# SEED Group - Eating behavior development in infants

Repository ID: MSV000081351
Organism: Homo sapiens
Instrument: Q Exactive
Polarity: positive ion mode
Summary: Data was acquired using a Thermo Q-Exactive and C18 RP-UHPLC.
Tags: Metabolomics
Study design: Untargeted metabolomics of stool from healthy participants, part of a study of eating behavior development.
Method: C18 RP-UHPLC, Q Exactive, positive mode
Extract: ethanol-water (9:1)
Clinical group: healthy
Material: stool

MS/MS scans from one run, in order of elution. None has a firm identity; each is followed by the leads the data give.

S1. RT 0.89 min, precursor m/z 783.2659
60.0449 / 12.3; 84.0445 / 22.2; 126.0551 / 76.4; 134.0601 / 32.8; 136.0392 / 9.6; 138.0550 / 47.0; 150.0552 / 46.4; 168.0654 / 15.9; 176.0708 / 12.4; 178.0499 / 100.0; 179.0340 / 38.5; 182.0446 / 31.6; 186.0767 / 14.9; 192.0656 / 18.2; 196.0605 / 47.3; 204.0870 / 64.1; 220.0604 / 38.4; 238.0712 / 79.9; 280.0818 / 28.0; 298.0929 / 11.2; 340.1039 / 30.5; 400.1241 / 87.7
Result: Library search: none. No confident formula. Low-mass fragments fit 138.0550 C7H8NO2+, 126.0551 C6H8NO2+, 84.0445 C4H6NO+, 60.0449 C2H6NO+. Often a marker: 84.0445 (glutamate or glutamine fragment); isomers are possible.

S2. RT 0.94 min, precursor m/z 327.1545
70.0654 / 23.0 C4H8N+; 72.0810 / 6.8 C4H10N+; 84.0810 / 5.7 C5H10N+; 85.0285 / 12.5 C4H5O2+; 86.0966 / 6.1 C5H12N+; 87.0441 / 11.1 C4H7O2+; 89.0598 / 100.0 C4H9O2+; 99.0440 / 5.1 C5H7O2+; 103.0389 / 26.9 C4H7O3+; 110.0715 / 8.7; 133.0860 / 51.9; 166.0497 / 6.8 C8H8NO3+; 177.1122 / 8.8 C8H17O4+; 193.0175 / 12.2; 211.0279 / 9.7; 213.0714 / 5.8; 213.1233 / 7.5 C10H17N2O3+; 227.1007 / 5.9; 238.1052 / 8.9; 239.0227 / 5.9; 256.1158 / 9.4; 257.0338 / 5.5
Result: Tentative composition C15H23N2O6+.

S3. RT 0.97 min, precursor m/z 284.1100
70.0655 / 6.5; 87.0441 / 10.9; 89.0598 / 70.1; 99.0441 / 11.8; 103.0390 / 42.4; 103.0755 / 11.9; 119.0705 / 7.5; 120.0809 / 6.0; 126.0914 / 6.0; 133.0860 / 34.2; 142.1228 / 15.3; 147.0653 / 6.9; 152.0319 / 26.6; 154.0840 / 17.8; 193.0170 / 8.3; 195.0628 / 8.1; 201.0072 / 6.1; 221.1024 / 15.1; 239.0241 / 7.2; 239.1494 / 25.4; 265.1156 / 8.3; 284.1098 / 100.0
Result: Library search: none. Tentative formulas, best first: C11H19NNaO6+, score 0.27. Low-mass fragments fit 142.1228 C8H16NO+, 126.0914 C7H12NO+, 120.0809 C8H10N+, 119.0705 C5H11O3+, 103.0755 C5H11O2+, 103.0390 C4H7O3+, 99.0441 C5H7O2+, 89.0598 C4H9O2+, 87.0441 C4H7O2+, 70.0655 C4H8N+. Often a marker: 89.0598 (polyethylene glycol unit); isomers are possible.

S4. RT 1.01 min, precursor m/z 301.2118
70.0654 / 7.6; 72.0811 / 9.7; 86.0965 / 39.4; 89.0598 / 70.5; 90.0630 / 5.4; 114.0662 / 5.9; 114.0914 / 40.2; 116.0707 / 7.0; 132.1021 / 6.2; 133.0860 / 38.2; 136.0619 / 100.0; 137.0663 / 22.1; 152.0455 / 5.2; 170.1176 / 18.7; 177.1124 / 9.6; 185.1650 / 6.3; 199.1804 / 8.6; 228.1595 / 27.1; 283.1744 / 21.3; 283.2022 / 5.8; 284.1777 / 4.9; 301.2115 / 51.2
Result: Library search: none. No confident formula. Low-mass fragments fit 170.1176 C9H16NO2+, 136.0619 C5H6N5+, 132.1021 C6H14NO2+, 116.0707 C5H10NO2+, 114.0914 C6H12NO+, 89.0598 C4H9O2+, 86.0965 C5H12N+, 72.0811 C4H10N+, 70.0654 C4H8N+. Often a marker: 136.0619 (protonated adenine), 89.0598 (polyethylene glycol unit), 86.0965 (leucine or isoleucine immonium); isomers are possible.

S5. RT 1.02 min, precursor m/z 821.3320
60.0449 / 4.5 C2H6NO+; 84.0445 / 15.3 C4H6NO+; 96.0444 / 4.8 C5H6NO+; 98.0599 / 3.3; 126.0550 / 77.1 C6H8NO2+; 138.0550 / 77.6 C7H8NO2+; 144.0655 / 15.6 C6H10NO3+; 166.0860 / 6.5 C9H12NO2+; 168.0657 / 36.9 C8H10NO3+; 186.0762 / 34.1 C8H12NO4+; 204.0868 / 100.0 C8H14NO5+; 205.0905 / 2.0; 253.1179 / 20.6 C12H17N2O4+; 366.1400 / 15.0 C14H24NO10+
Result: Tentative composition C39H53N2O17+.

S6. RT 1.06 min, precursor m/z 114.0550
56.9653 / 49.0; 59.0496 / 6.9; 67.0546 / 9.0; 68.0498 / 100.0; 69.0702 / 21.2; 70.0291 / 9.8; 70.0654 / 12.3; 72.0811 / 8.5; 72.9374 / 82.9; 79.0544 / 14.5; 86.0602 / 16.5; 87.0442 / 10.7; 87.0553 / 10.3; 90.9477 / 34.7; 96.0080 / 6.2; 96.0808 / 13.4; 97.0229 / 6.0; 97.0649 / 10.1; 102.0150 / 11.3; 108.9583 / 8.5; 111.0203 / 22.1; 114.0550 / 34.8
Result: Tentative composition C5H8NO2+.

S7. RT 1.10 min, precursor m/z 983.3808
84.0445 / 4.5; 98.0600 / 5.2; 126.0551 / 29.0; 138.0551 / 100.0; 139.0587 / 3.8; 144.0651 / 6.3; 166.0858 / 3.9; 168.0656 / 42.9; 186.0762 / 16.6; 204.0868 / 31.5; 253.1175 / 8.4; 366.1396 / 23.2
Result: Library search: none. No confident formula. Low-mass fragments fit 168.0656 C8H10NO3+, 144.0651 C6H10NO3+, 138.0551 C7H8NO2+, 126.0551 C6H8NO2+, 98.0600 C5H8NO+.

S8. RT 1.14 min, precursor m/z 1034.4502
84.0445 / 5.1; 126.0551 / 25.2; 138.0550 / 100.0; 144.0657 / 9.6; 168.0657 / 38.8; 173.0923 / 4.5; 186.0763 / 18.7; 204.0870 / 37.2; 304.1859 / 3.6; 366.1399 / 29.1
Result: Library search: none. No confident formula. Low-mass fragments fit 168.0657 C8H10NO3+, 144.0657 C6H10NO3+, 138.0550 C7H8NO2+, 126.0551 C6H8NO2+, 84.0445 C4H6NO+.

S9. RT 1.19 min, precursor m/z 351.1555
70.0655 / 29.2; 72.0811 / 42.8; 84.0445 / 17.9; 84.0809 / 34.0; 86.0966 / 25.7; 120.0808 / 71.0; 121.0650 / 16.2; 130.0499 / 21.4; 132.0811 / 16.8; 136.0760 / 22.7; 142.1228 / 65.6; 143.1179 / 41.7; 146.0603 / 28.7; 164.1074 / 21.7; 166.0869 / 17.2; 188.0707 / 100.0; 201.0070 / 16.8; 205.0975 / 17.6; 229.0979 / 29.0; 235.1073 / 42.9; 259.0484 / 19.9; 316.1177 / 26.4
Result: Reads as metal adduct ion.

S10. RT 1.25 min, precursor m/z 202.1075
56.9653 / 35.6; 69.0702 / 17.9 C5H9+; 70.0655 / 20.8 C4H8N+; 82.0653 / 29.1 C5H8N+; 84.0809 / 22.5 C5H10N+; 84.9598 / 67.7; 86.0965 / 99.4 C5H12N+; 100.0757 / 17.1 C5H10NO+; 114.0550 / 100.0 C5H8NO2+; 128.1070 / 37.7 C7H14NO+; 133.0173 / 15.4; 142.0864 / 51.2 C7H12NO2+; 142.1228 / 15.5; 145.1336 / 16.2; 151.0278 / 14.0; 156.1385 / 61.5; 156.1747 / 24.5; 161.0124 / 27.2; 175.1190 / 19.1; 179.0229 / 26.9; 184.1333 / 48.8; 202.1076 / 16.6 C9H16NO4+ precursor
Result: Tentative composition C9H16NO4+.

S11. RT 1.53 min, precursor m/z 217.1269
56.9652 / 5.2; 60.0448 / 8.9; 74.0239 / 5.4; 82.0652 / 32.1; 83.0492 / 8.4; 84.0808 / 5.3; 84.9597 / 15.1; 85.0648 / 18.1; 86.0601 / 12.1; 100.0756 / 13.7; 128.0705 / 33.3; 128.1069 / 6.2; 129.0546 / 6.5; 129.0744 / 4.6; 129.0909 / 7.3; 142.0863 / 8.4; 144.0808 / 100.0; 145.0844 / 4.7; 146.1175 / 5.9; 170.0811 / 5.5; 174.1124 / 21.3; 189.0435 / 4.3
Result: C10H18NO4+; most likely C10H17NO4 as [M+H]+. No structure assigned. Likely class: Carboxylic acids and derivatives. What was isolated is the M+1 isotope of that ion.

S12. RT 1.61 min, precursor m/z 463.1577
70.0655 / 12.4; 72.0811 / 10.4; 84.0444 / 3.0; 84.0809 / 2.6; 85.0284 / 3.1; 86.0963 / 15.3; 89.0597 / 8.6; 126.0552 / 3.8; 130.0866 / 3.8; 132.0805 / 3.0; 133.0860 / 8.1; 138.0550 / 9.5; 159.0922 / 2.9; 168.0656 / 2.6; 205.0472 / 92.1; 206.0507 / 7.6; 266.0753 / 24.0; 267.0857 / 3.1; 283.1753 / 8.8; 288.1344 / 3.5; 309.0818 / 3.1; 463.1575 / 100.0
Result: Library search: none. No confident formula. Low-mass fragments fit 138.0550 C7H8NO2+, 89.0597 C4H9O2+, 86.0963 C5H12N+, 72.0811 C4H10N+, 70.0655 C4H8N+. Often a marker: 86.0963 (leucine or isoleucine immonium); isomers are possible.

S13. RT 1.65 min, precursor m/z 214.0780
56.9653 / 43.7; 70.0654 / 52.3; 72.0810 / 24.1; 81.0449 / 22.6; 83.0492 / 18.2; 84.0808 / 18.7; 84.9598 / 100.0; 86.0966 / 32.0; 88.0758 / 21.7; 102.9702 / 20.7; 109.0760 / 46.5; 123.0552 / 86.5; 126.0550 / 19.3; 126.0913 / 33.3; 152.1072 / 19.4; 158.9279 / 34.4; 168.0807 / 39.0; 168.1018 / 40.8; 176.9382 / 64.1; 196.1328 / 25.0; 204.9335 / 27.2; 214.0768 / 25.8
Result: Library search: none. No confident formula. Low-mass fragments fit 152.1072 C9H14NO+, 88.0758 C4H10NO+.

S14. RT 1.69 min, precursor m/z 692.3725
62.9026 / 4.8; 65.9368 / 5.1; 70.0655 / 100.0 C4H8N+; 75.0444 / 6.4 C3H7O2+; 84.0439 / 5.3 C4H6NO+; 98.0598 / 7.2 C5H8NO+; 112.0867 / 13.3 C5H10N3+; 115.0868 / 13.8 C5H11N2O+; 116.0703 / 9.6 C5H10NO2+; 126.0551 / 40.6 C6H8NO2+; 130.0500 / 6.0 C5H8NO3+; 138.0550 / 74.0 C7H8NO2+; 168.0659 / 7.6 C8H10NO3+; 192.1136 / 8.5 C10H14N3O+; 204.0870 / 9.6 C8H14NO5+; 213.1235 / 37.7 C10H17N2O3+; 286.1493 / 26.6 C10H24NO8+; 310.1742 / 8.3 C11H20N9O2+; 462.2287 / 7.3; 499.7002 / 7.1; 692.3764 / 28.1 C31H50N9O9+ precursor
Result: C31H50N9O9+; most likely C31H49N9O9 as [M+H]+. No structure assigned.

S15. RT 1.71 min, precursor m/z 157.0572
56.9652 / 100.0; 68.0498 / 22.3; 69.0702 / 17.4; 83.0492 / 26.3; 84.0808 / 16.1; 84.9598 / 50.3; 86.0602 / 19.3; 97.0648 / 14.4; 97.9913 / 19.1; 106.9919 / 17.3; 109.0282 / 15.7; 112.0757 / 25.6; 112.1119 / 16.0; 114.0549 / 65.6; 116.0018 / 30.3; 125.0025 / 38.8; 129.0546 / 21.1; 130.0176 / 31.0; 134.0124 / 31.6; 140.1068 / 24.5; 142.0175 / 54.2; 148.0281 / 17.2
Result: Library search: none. No confident formula. Low-mass fragments fit 112.0757 C6H10NO+, 97.0648 C6H9O+, 86.0602 C4H8NO+, 84.0808 C5H10N+, 83.0492 C5H7O+. Often a marker: 84.0808 (lysine or pipecolate immonium); isomers are possible.

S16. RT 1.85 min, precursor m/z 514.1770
70.0654 / 100.0 C4H8N+; 72.0811 / 7.6 C4H10N+; 84.0443 / 9.7 C4H6NO+; 86.0965 / 13.4 C5H12N+; 98.0601 / 10.4 C5H8NO+; 116.0706 / 13.8 C5H10NO2+; 126.0551 / 31.6 C6H8NO2+; 132.0655 / 7.7 C5H10NO3+; 138.0551 / 24.8 C7H8NO2+; 144.0656 / 6.7 C6H10NO3+; 168.0656 / 3.7; 195.1126 / 8.5 C10H15N2O2+; 203.1024 / 6.9 C8H15N2O4+; 204.0862 / 3.6; 213.1235 / 60.3 C10H17N2O3+; 215.1388 / 7.0 C10H19N2O3+; 274.0672 / 3.7; 300.1546 / 8.4 C13H22N3O5+; 302.0626 / 7.2; 310.1751 / 46.8 C15H24N3O4+; 312.1917 / 7.6 C15H26N3O4+; 355.1607 / 13.7
Result: Tentative composition C21H32N5O6S2+.
Structure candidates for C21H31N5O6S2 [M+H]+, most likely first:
- NC1CSSCC(C(=O)N2CCCC2C(=O)N2CCCC2C(=O)N2CCCC2C(=O)O)NC1=O (in silico): 15%
- other: 85%

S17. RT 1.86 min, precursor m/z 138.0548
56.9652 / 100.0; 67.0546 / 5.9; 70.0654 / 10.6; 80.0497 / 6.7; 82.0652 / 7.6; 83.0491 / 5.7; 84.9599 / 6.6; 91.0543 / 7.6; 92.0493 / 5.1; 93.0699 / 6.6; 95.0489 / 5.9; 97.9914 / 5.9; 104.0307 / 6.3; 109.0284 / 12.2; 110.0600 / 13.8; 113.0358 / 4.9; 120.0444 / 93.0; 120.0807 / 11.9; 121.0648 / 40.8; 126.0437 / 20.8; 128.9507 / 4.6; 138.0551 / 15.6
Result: Composition C7H8NO2+; not identified further.

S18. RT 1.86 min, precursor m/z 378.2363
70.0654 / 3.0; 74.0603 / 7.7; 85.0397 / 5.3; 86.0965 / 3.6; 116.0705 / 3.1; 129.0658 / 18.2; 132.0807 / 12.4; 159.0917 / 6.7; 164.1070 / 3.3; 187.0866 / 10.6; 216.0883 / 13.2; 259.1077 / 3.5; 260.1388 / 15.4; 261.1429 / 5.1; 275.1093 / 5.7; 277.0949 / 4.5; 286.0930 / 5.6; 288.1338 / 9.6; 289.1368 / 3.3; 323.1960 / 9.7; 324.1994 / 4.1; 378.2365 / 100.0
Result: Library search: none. No confident formula. Low-mass fragments fit 164.1070 C10H14NO+, 159.0917 C10H11N2+, 132.0807 C9H10N+, 129.0658 C5H9N2O2+, 116.0705 C5H10NO2+, 86.0965 C5H12N+, 85.0397 C3H5N2O+, 74.0603 C3H8NO+, 70.0654 C4H8N+. Often a marker: 159.0917 (tryptophan immonium), 86.0965 (leucine or isoleucine immonium), 70.0654 (proline immonium); isomers are possible.

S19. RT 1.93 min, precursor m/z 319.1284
60.0448 / 15.6 C2H6NO+; 70.0654 / 15.5 C4H8N+; 72.0810 / 34.9 C4H10N+; 86.0965 / 60.2 C5H12N+; 142.1227 / 22.1; 146.0812 / 47.6 C6H12NO3+; 159.1129 / 79.9; 173.1285 / 100.0; 174.1319 / 15.6; 187.1068 / 17.2 C8H15N2O3+; 188.0697 / 33.1 C11H10NO2+; 196.0757 / 25.0 C13H10NO+; 201.1233 / 23.8; 220.0761 / 19.4 C15H10NO+; 222.0914 / 28.6 C15H12NO+; 238.0863 / 48.6 C15H12NO2+; 258.1123 / 42.5 C15H16NO3+; 259.1124 / 25.2; 266.0812 / 18.3 C16H12NO3+; 272.0798 / 26.3 C14H12N2O4+•; 300.0743 / 20.1; 319.1328 / 49.7
Result: Tentative composition C16H19N2O5+. The call may need more than this one scan.

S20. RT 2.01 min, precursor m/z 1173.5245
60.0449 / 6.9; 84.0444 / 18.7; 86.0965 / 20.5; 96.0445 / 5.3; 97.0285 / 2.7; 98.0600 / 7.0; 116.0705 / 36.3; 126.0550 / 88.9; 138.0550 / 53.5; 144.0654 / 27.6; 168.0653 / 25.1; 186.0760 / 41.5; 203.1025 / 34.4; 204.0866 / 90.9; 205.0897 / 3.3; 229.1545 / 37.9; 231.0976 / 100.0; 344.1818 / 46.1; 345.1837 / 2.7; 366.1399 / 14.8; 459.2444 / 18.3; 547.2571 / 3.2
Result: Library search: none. No confident formula. Low-mass fragments fit 144.0654 C6H10NO3+, 138.0550 C7H8NO2+, 126.0550 C6H8NO2+, 116.0705 C5H10NO2+, 98.0600 C5H8NO+, 96.0445 C5H6NO+, 86.0965 C5H12N+, 84.0444 C4H6NO+, 60.0449 C2H6NO+. Often a marker: 86.0965 (leucine or isoleucine immonium), 84.0444 (glutamate or glutamine fragment); isomers are possible.

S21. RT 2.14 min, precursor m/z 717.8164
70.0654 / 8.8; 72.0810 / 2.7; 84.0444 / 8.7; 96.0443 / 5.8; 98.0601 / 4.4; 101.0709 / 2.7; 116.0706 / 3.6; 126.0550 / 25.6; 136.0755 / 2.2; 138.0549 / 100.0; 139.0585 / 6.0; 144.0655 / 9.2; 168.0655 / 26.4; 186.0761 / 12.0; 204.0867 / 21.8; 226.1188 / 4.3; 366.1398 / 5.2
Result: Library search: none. No confident formula. Low-mass fragments fit 168.0655 C8H10NO3+, 144.0655 C6H10NO3+, 138.0549 C7H8NO2+, 126.0550 C6H8NO2+, 96.0443 C5H6NO+, 84.0444 C4H6NO+, 70.0654 C4H8N+.

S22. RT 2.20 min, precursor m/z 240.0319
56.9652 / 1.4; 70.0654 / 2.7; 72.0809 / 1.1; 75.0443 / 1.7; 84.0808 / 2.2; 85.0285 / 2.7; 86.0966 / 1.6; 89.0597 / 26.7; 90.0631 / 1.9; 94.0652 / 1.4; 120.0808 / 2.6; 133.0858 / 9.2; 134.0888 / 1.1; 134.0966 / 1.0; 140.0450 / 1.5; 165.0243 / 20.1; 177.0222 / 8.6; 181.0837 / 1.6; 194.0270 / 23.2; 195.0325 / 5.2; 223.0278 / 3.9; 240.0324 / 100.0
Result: C10H10NO4S+; most likely C10H9NO4S as [M+H]+. No structure assigned.
